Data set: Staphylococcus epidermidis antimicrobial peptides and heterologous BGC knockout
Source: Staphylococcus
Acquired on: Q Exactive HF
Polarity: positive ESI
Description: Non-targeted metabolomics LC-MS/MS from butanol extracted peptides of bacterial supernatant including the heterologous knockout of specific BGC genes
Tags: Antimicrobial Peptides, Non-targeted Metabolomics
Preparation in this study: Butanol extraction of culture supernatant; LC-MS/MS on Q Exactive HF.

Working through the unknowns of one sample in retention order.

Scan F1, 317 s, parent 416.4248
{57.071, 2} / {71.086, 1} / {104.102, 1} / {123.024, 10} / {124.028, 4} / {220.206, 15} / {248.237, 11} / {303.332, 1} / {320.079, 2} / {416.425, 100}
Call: Likely formula C29H54N ([M]+, ion C29H54N+). (p = 0.79).
Structure candidates for C29H54N [M]+, most likely first: 4-decyl-1-tetradecylpyridin-1-ium, CCCCCCCCCCCCCC[n+]1ccc(CCCCCCCCCC)cc1: 0.24 | 3-decyl-1-tetradecylpyridin-1-ium, CCCCCCCCCCCCCC[n+]1cccc(CCCCCCCCCC)c1: 0.12 | 1,4-didodecylpyridin-1-ium, CCCCCCCCCCCCc1cc[n+](CCCCCCCCCCCC)cc1: 0.04 | CCCCCCCCCCCCCC[N+](C)(C)CCCCCCCc1ccccc1 (in silico): 0.03 | CCCCCCCCCCCC[N+](C)(C)CCCCCCCCCc1ccccc1 (in silico): 0.03 | other: 0.54
Peaks: 57.071: C4H9+ | 71.086: C5H11+ | 220.206: C15H26N+ | 248.237: C17H30N+ | 416.425: C29H54N+ (precursor)

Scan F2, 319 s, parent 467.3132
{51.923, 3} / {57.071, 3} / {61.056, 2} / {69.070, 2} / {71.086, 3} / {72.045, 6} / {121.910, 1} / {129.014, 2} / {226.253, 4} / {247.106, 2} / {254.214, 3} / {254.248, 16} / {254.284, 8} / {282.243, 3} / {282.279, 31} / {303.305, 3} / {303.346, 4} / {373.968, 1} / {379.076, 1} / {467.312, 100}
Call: By mass alone: 72.045 C3H6NO+, 69.070 C5H9+.

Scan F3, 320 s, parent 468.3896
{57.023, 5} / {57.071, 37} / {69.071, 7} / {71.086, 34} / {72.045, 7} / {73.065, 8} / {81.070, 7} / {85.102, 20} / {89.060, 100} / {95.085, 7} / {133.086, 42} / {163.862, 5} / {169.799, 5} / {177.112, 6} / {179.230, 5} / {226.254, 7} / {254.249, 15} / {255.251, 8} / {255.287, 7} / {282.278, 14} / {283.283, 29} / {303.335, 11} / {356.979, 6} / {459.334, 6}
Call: Tentatively Hexaethylene glycol monododecyl ether, CCCCCCCCCCCCOCCOCCOCCOCCOCCOCCO or a related isomer (C24H50O7, [M+NH4]+). Class: Organooxygen compounds. (p = 0.55).
Structure candidates for C24H50O7 [M+NH4]+, most likely first: Hexaethylene glycol monododecyl ether, CCCCCCCCCCCCOCCOCCOCCOCCOCCOCCO: 0.55 | other: 0.45
Peaks: 57.071: C4H9+ | 69.071: C5H9+ | 71.086: C5H11+ | 73.065: C4H9O+ | 81.070: C6H9+ | 85.102: C6H13+ | 95.085: C7H11+ | 226.254: C15H32N+ | 254.249: C16H32NO+
